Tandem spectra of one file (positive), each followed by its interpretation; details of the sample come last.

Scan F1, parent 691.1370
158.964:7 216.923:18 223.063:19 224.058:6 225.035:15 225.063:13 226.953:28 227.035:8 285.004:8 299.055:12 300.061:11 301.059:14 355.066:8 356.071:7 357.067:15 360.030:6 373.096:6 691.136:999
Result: Reads as inorganic or metal-containing ion. This scan alone may not settle the call. Estimated probability 0.78. RT = 552 s

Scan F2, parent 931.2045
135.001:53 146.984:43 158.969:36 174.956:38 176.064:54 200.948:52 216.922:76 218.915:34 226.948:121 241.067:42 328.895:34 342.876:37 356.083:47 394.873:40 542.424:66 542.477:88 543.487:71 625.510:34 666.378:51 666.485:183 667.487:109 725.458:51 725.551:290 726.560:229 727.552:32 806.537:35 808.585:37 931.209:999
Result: Reads as siloxane background ion. This scan alone may not settle the call. Estimated probability 0.93. RT = 549 s

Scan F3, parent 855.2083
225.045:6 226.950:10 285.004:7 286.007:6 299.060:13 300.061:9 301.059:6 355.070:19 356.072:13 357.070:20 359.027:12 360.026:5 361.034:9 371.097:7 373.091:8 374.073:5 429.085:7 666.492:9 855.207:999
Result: Reads as siloxane background ion. Estimated probability 0.95. RT = 562 s

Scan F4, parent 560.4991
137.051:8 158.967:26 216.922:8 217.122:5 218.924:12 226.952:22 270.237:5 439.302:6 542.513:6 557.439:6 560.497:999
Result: Composition C34H67NNaO3+; not identified further. This ion alone may not settle the call. RT = 565 s

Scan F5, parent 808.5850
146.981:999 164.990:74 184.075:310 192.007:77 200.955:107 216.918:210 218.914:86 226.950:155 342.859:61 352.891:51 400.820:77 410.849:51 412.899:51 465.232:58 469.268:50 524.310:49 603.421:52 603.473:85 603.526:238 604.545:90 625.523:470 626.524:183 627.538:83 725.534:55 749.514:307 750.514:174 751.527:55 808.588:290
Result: Losses from the precursor: C3H9N to 749.514. Ion formula probably C46H83NO8P+. RT = 544 s

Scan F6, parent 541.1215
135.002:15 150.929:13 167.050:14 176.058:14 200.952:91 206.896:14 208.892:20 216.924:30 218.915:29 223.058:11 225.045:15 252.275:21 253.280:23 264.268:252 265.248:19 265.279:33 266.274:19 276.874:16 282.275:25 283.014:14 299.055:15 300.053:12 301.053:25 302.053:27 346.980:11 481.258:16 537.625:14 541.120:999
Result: Reads as siloxane background ion. This scan alone may not settle the call. Estimated probability 0.93. RT = 562 s

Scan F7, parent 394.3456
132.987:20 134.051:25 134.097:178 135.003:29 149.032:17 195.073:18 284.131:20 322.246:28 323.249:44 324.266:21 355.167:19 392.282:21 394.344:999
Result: Tentatively DODPA, CC(C)(C)CC(C)(C)c1ccc(Nc2ccc(C(C)(C)CC(C)(C)C)cc2)cc1 (C28H43N, [M+H]+). RT = 528 s

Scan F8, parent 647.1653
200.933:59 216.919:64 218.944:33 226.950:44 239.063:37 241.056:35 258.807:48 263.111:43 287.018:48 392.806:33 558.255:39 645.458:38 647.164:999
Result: Reads as siloxane background ion. This scan alone may not settle the call. Estimated probability 0.93. RT = 529 s

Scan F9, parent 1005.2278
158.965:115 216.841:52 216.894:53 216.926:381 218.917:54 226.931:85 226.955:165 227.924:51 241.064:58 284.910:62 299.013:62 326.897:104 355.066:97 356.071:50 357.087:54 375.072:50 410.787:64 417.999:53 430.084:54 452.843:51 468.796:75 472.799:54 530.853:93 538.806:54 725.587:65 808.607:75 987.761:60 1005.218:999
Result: Reads as siloxane background ion. This scan alone may not settle the call. Estimated probability 0.93. RT = 572 s

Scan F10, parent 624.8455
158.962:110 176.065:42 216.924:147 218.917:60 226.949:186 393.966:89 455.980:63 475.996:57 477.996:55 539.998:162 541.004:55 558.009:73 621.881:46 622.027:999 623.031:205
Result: Reads as inorganic or metal-containing ion. This scan alone may not settle the call. Estimated probability 0.78. RT = 571 s

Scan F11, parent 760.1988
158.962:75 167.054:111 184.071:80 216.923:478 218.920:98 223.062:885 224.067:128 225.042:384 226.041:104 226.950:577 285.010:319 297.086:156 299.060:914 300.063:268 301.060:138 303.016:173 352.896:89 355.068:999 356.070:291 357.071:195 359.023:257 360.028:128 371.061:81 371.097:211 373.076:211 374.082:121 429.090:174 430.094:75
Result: Reads as siloxane background ion. Estimated probability 0.95. RT = 578 s

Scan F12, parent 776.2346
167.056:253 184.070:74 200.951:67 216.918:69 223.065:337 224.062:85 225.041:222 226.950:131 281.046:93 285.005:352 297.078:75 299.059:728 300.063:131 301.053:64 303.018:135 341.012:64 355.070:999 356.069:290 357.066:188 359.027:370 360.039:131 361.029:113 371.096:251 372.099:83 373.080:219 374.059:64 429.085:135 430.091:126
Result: Reads as siloxane background ion. Estimated probability 0.95. RT = 541 s

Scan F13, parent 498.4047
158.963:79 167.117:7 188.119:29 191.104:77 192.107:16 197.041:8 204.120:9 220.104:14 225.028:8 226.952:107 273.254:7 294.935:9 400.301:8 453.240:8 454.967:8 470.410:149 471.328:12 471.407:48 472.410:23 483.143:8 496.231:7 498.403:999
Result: Losses from the precursor: CO to 470.410. Ion formula probably C31H57KNO+. This ion alone may not settle the call. RT = 552 s

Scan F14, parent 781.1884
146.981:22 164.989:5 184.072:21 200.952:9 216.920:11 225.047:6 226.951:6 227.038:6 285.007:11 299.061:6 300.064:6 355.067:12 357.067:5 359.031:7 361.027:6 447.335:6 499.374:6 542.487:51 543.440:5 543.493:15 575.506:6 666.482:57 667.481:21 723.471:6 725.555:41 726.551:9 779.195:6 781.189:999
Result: Reads as siloxane background ion. This scan alone may not settle the call. Estimated probability 0.93. RT = 539 s

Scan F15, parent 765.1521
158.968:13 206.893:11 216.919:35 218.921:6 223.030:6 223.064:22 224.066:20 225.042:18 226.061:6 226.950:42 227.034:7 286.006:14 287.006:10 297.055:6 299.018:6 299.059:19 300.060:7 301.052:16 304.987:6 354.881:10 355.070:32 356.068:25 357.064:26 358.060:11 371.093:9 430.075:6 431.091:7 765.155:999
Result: Reads as siloxane background ion. This scan alone may not settle the call. Estimated probability 0.89. RT = 577 s

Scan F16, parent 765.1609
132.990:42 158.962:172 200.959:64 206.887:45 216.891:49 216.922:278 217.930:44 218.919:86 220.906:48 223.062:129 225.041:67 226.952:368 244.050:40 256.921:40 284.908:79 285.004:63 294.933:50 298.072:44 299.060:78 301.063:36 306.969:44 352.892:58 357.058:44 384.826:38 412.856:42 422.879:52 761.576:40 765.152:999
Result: Reads as siloxane background ion. This scan alone may not settle the call. Estimated probability 0.92. RT = 575 s

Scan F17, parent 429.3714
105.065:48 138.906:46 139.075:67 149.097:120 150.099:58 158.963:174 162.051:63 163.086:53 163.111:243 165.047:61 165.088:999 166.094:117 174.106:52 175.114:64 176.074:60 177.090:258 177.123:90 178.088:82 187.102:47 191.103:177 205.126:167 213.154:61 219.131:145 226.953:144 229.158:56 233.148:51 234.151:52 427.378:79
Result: Composition C29H49O2+; not identified further. Some main peaks are unassigned, so the spectrum may be mixed. RT = 534 s

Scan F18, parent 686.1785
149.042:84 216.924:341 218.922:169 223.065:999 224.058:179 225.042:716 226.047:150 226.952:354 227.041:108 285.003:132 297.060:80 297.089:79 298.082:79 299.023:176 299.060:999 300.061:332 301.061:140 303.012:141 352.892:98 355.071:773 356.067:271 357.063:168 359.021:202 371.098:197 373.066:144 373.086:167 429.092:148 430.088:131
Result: Reads as siloxane background ion. Estimated probability 0.95. RT = 552 s

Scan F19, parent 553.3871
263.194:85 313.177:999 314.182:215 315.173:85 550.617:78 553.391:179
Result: Ion formula probably C30H58NaO5S+. Estimated probability 0.67. RT = 534 s.
Candidates for C30H58O5S [M+Na]+, with the chance of each: 0.35 Didodecyl 3,3'-sulphinylbispropionate, CCCCCCCCCCCCOC(=O)CC[S+]([O-])CCC(=O)OCCCCCCCCCCCC; 0.65 not listed

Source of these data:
Source given for the study: animalia
Instrument: maXis
Preparation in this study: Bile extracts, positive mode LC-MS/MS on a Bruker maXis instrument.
Method: positive mode LC-MS/MS, maXis
Material: bile
Data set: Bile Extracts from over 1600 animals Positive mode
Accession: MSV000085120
